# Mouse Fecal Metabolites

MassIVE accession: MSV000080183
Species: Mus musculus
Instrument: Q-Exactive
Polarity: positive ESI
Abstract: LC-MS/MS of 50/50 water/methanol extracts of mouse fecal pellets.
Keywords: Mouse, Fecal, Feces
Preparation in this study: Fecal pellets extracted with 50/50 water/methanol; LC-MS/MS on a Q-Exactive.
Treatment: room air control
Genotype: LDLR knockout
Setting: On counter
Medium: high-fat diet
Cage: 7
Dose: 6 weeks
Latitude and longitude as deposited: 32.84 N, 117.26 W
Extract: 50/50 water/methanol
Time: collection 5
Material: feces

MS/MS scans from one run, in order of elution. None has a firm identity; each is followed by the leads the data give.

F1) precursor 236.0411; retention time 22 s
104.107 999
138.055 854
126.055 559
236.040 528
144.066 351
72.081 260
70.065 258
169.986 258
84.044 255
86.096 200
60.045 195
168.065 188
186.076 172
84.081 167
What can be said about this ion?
Ion formula C6H12KN3NaO3+; adduct and structure open. Another ion of the same compound would help confirm this. Estimated probability 0.95.
Peaks:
- 60.045: C2H6NO+
- 70.065: C4H8N+
- 72.081: C4H10N+
- 84.044: C4H6NO+
- 84.081: C5H10N+
- 86.096: C5H12N+
- 126.055: C6H8NO2+
- 236.040: precursor

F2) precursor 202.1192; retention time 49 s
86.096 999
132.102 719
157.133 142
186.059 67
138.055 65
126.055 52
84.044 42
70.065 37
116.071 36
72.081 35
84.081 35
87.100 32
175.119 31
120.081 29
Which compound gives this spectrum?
Low-mass fragments fit 86.096 C5H12N+. Tentative formulas, best first: C8H16N3O3+, score 0.13. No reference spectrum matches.

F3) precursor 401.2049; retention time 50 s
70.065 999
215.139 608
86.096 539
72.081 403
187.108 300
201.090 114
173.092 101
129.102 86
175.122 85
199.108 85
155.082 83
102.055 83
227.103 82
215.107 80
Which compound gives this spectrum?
Low-mass fragments fit 102.055 C4H8NO2+, 86.096 C5H12N+, 72.081 C4H10N+, 70.065 C4H8N+. Formula: undetermined. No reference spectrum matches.

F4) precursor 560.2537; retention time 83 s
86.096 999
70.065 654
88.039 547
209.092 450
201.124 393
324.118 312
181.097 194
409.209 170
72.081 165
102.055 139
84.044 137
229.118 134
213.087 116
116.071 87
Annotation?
Likely formula C23H37N5O11 ([M+H]+, ion C23H38N5O11+). Estimated probability 0.79.
Peaks:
- 70.065: C4H8N+
- 72.081: C4H10N+
- 84.044: C4H6NO+
- 86.096: C5H12N+
- 88.039: C3H6NO2+
- 102.055: C4H8NO2+
- 116.071: C5H10NO2+
- 181.097: C9H13N2O2+
- 201.124: C9H17N2O3+
- 209.092: C10H13N2O3+
- 213.087: C9H13N2O4+
- 229.118: C10H17N2O4+
- 324.118: C14H18N3O6+

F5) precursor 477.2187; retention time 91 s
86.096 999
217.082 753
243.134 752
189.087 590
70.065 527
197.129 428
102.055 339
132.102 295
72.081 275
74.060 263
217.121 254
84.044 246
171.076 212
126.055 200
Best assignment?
Tentative composition C19H33N4O10+. Estimated probability 0.65.
Peaks:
- 70.065: C4H8N+
- 72.081: C4H10N+
- 74.060: C3H8NO+
- 84.044: C4H6NO+
- 86.096: C5H12N+
- 102.055: C4H8NO2+
- 126.055: C6H8NO2+
- 132.102: C6H14NO2+
- 171.076: C7H11N2O3+
- 189.087: C7H13N2O4+
- 197.129: C10H17N2O2+
- 217.082: C8H13N2O5+
- 217.121: C14H17O2+
- 243.134: C11H19N2O4+

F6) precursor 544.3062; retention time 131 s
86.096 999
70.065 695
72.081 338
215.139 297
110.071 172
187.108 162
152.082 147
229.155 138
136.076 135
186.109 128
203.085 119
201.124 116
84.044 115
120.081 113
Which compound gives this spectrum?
Low-mass fragments fit 120.081 C8H10N+, 86.096 C5H12N+, 84.044 C4H6NO+, 72.081 C4H10N+, 70.065 C4H8N+. Formula: undetermined. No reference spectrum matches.

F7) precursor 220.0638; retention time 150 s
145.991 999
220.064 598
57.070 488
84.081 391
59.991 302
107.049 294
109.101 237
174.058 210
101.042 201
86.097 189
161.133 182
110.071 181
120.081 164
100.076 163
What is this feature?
Tentative composition C8H14NO4S+. Estimated probability 0.54.
Peaks:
- 57.070: C4H9+
- 59.991: CH2NS+
- 84.081: C5H10N+
- 86.097: C5H12N+
- 100.076: C5H10NO+
- 101.042: C5H9S+
- 107.049: C7H7O+
- 109.101: C8H13+
- 120.081: C8H10N+ (H4O4S lost)
- 145.991: C4H4NO3S+ (C4H10O lost)
- 174.058: C7H12NO2S+ (CH2O2 lost)
- 220.064: precursor

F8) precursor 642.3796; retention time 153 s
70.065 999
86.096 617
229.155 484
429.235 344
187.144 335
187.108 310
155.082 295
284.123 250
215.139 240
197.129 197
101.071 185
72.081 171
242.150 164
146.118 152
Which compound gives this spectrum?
Low-mass fragments fit 101.071 C4H9N2O+, 86.096 C5H12N+, 72.081 C4H10N+, 70.065 C4H8N+. Formula: undetermined. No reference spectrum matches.

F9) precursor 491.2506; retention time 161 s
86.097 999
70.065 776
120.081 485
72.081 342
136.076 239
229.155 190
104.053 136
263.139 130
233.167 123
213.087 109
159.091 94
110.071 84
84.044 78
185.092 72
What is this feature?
Likely formula C24H34N4O7 ([M+H]+, ion C24H35N4O7+). Estimated probability 0.85.
Ranked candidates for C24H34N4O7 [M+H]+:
- CCC(C)C(NC(=O)C(N)CC(=O)O)C(=O)N1CCCC1C(=O)NC(Cc1ccccc1)C(=O)O, p=0.07
- CC(C)CC(N)C(=O)NC(CC(=O)O)C(=O)N1CCCC1C(=O)NC(Cc1ccccc1)C(=O)O (in silico), p=0.03
- not listed, p=0.90
Peaks:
- 70.065: C4H8N+
- 72.081: C4H10N+
- 84.044: C4H6NO+
- 86.097: C5H12N+
- 110.071: C5H8N3+
- 120.081: C8H10N+
- 136.076: C8H10NO+
- 159.091: C10H11N2+
- 185.092: C8H13N2O3+
- 213.087: C9H13N2O4+
- 229.155: C11H21N2O3+
- 233.167: C14H21N2O+
- 263.139: C14H19N2O3+

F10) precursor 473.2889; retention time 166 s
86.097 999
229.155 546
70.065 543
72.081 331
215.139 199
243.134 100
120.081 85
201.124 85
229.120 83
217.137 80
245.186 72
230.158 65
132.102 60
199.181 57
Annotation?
Low-mass fragments fit 120.081 C8H10N+, 86.097 C5H12N+, 72.081 C4H10N+, 70.065 C4H8N+. Formula: undetermined. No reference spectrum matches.

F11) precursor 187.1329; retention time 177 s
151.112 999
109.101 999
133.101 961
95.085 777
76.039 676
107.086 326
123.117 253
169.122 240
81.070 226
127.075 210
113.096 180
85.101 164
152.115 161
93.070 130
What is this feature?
Likely formula C10H18O3 ([M+H]+, ion C10H19O3+). Estimated probability 0.77.
Peaks:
- 81.070: C6H9+
- 85.101: C6H13+
- 93.070: C7H9+ (C3H10O3 lost)
- 95.085: C7H11+ (C3H8O3 lost)
- 107.086: C8H11+ (C2H8O3 lost)
- 109.101: C8H13+ (C2H6O3 lost)
- 113.096: C7H13O+ (C3H6O2 lost)
- 123.117: C9H15+ (CH2O2 + H2O lost)
- 127.075: C7H11O2+ (C3H8O lost)
- 133.101: C10H13+ (3 H2O lost)
- 151.112: C10H15O+ (2 H2O lost)
- 169.122: C10H17O2+ (H2O lost)

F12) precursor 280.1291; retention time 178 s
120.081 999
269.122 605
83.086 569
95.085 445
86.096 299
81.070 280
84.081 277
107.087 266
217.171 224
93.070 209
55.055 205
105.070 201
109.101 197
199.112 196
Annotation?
Low-mass fragments fit 120.081 C8H10N+, 109.101 C8H13+, 105.070 C8H9+, 95.085 C7H11+, 93.070 C7H9+, 86.096 C5H12N+, 84.081 C5H10N+, 83.086 C6H11+, 81.070 C6H9+, 55.055 C4H7+. Formula: undetermined. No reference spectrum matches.

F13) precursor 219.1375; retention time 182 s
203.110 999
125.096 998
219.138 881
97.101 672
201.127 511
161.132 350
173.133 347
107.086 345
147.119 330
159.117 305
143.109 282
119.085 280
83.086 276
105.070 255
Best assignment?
Ion formula C14H19O2+; adduct and structure open. Estimated probability 0.99.
Peaks:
- 83.086: C6H11+
- 97.101: C7H13+
- 105.070: C8H9+
- 107.086: C8H11+
- 119.085: C9H11+
- 125.096: C8H13O+ (C6H6O lost)
- 159.117: C12H15+ (C2H4O2 lost)
- 161.132: C12H17+ (C2H2O2 lost)
- 173.133: C13H17+ (CH2O2 lost)
- 201.127: C14H17O+ (H2O lost)
- 219.138: precursor

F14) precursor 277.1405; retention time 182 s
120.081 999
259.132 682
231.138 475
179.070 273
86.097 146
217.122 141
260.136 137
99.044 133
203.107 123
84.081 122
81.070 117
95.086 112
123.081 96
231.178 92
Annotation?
Low-mass fragments fit 120.081 C8H10N+, 95.086 C7H11+, 86.097 C5H12N+, 84.081 C5H10N+, 81.070 C6H9+. Formula: undetermined. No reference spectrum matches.

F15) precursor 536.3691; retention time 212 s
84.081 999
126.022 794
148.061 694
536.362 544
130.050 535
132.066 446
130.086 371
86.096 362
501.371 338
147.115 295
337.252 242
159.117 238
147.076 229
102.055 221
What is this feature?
Low-mass fragments fit 159.117 C12H15+, 132.066 C5H10NO3+, 130.050 C5H8NO3+, 102.055 C4H8NO2+, 86.096 C5H12N+, 84.081 C5H10N+. Formula: undetermined. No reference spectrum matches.

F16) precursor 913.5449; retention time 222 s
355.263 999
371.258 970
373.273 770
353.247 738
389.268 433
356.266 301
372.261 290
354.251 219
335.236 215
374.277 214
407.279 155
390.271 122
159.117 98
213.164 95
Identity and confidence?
Low-mass fragments fit 159.117 C12H15+. Formula: undetermined. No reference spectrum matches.

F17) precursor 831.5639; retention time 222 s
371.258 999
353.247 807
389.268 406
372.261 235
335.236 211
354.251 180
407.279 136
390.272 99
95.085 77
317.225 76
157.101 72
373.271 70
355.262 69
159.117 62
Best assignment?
Low-mass fragments fit 159.117 C12H15+, 157.101 C12H13+, 95.085 C7H11+. Formula: undetermined. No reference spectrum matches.

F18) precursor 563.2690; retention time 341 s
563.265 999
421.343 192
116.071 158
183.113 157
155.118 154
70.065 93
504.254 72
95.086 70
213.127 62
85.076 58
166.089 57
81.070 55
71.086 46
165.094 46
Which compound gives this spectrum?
Low-mass fragments fit 116.071 C5H10NO2+, 95.086 C7H11+, 85.076 C4H9N2+, 81.070 C6H9+, 71.086 C5H11+, 70.065 C4H8N+. Formula: undetermined. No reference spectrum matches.

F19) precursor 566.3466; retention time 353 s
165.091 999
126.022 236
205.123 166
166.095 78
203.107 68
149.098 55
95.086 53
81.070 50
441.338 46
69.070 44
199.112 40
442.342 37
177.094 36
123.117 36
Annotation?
Tentative composition C31H52NO6S+. Estimated probability 0.80.
Peaks:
- 69.070: C5H9+
- 81.070: C6H9+
- 95.086: C7H11+
- 126.022: C2H8NO3S+
- 165.091: C10H13O2+
- 203.107: C13H15O2+
- 205.123: C13H17O2+

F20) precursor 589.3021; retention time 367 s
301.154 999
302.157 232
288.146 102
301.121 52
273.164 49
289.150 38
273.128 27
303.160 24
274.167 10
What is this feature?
[M+H]+ of C33H40N4O6; a weak lead is CCC1=C(C)C(=O)NC1=Cc1[nH]c(Cc2[nH]c(CC3=NC(=O)C(C)=C3CC)c(CCC(=O)O)c2C)c(C)c1CCC(=O)O or something close to it. Estimated probability 0.50.
Ranked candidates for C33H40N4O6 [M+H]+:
- CCC1=C(C)C(=Cc2[nH]c(Cc3[nH]c(C=C4NC(=O)C(CC)=C4C)c(C)c3CCC(=O)O)c(CCC(=O)O)c2C)NC1=O, p=0.25
- CCC1=C(C)C(=Cc2[nH]c(Cc3[nH]c(C=C4NC(=O)C(C)=C4CC)c(C)c3CCC(=O)O)c(CCC(=O)O)c2C)NC1=O, p=0.20
- CCC1=C(C)C(=O)N=C1Cc1[nH]c(Cc2[nH]c(CC3=NC(=O)C(C)=C3CC)c(C)c2CCC(=O)O)c(CCC(=O)O)c1C, p=0.06
- CCC1=C(C)C(=O)NC1=Cc1[nH]c(Cc2[nH]c(CC3=NC(=O)C(C)=C3CC)c(CCC(=O)O)c2C)c(C)c1CCC(=O)O, p=0.04
- not listed, p=0.45
Peaks:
- 273.164: C21H21+
- 288.146: C13H22NO6+
- 301.121: C21H17O2+
- 301.154: C17H21N2O3+

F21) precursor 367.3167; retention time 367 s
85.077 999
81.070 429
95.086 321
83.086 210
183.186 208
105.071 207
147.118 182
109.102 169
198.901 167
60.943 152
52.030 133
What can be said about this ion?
Ion formula C21H44NaO3+; adduct and structure open. Another ion of the same compound would help confirm this.

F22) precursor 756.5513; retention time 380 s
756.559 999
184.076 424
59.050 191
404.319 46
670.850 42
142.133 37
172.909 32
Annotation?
Likely formula C42H78NO8P ([M+H]+, ion C42H79NO8P+). Estimated probability 0.81.
Peaks:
- 59.050: C3H7O+
- 184.076: C12H10NO+
- 756.559: precursor

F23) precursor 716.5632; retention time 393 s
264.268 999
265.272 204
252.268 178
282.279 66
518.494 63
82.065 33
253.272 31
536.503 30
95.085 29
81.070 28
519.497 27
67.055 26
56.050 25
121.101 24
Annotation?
Likely the lipid HexCer 34:1;O3 (C40H77NO9, [M+H]+). Estimated probability 0.73.
Peaks:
- 252.268: C17H34N+
- 264.268: C18H34N+
- 282.279: C18H36NO+
- 518.494: C34H64NO2+

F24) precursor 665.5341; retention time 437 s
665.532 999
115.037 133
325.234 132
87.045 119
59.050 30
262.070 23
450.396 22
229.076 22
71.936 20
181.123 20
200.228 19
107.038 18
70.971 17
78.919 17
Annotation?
Low-mass fragments fit 87.045 C4H7O2+, 59.050 C3H7O+. Formula: undetermined. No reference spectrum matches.

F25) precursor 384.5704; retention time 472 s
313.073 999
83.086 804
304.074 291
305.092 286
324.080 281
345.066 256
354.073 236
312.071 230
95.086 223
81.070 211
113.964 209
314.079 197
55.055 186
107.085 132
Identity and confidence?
Low-mass fragments fit 107.085 C8H11+, 95.086 C7H11+, 83.086 C6H11+, 81.070 C6H9+, 55.055 C4H7+. Formula: undetermined. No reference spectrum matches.
